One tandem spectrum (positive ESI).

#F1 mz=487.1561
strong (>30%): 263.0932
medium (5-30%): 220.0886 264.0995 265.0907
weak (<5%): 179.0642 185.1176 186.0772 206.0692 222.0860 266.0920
Formula candidates: C20H27N2O12+ 0.10. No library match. RT = 6.7 min

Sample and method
Source given for the study: animalia
Acquired on: maXis
Preparation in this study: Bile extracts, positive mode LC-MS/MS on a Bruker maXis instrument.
Material: bile
Method: positive mode LC-MS/MS, maXis
Study: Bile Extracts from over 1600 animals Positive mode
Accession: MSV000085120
